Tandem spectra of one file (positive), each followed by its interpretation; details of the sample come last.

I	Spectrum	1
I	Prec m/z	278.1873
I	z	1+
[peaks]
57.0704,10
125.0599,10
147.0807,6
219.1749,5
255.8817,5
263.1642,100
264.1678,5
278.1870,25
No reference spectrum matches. No formula scored well. Small ions: 125.0599 C7H9O2+, 57.0704 C4H9+. Eluted at 5.9 min.

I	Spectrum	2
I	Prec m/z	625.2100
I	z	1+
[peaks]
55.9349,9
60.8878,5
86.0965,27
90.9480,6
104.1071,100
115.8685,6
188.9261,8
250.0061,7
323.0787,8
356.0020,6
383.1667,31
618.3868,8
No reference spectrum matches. No formula scored well. Small ions: 104.1071 C5H14NO+, 86.0965 C5H12N+. Often a marker: 104.1071 (choline), 86.0965 (leucine or isoleucine immonium); isomers are possible. Eluted at 6.0 min.

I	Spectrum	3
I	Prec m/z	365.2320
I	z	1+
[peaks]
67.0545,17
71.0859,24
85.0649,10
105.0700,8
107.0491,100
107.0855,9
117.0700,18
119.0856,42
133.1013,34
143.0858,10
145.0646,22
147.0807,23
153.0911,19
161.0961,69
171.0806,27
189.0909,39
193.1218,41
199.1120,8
Best ion formula, uncertain: C21H33O5+. Eluted at 6.2 min.
Peaks: m/z 67.0545 C5H7+ | m/z 71.0859 C5H11+ | m/z 85.0649 C5H9O+ | m/z 105.0700 C8H9+ | m/z 107.0491 C7H7O+ | m/z 107.0855 C8H11+ | m/z 117.0700 C9H9+ | m/z 119.0856 C9H11+ | m/z 133.1013 C10H13+ | m/z 143.0858 C11H11+ | m/z 145.0646 C10H9O+ | m/z 147.0807 C10H11O+ | m/z 153.0911 C9H13O2+ | m/z 161.0961 C11H13O+ | m/z 171.0806 C12H11O+ (C9H22O4 lost) | m/z 189.0909 C12H13O2+ (C9H20O3 lost) | m/z 193.1218 C12H17O2+ (C9H16O3 lost) | m/z 199.1120 C14H15O+ (C7H18O4 lost)

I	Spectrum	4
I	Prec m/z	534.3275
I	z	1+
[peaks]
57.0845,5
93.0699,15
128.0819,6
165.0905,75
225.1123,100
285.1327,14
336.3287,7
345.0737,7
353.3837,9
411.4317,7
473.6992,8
Ion C26H48NO10+, likely [M+NH4]+ of C26H44O10; structure open. Eluted at 6.9 min.
Peaks: m/z 93.0699 C7H9+ | m/z 165.0905 C10H13O2+ | m/z 225.1123 C12H17O4+ | m/z 285.1327 C14H21O6+

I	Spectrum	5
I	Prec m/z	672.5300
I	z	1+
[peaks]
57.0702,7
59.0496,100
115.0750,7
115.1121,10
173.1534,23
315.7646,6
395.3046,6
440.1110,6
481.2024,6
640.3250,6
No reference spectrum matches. Formula candidates: C40H70N3O5+ (72% of fragment height); C38H75NO6P+ (72% of fragment height). Small ions: 115.1121 C7H15O+, 59.0496 C3H7O+, 57.0702 C4H9+. Eluted at 7.4 min.

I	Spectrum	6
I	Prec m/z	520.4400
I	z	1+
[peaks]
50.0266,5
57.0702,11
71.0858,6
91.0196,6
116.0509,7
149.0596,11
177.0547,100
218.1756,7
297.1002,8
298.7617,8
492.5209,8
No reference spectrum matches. Formula candidates: C29H62NO4S+ (58% of fragment height). The first would be C29H61NO4S as [M+H]+. Under C29H62NO4S+: assigned ions: 218.1756 C11H24NO3+, 71.0858 C5H11+, 57.0702 C4H9+. Eluted at 10.0 min.

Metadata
Source: Mus musculus
Acquired on: Q Exactive
Preparation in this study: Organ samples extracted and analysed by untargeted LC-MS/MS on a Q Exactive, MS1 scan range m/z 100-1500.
Sample metadata: material: brain; sex: female
Project: ABX 3D Mouse Plates 22-28
Accession: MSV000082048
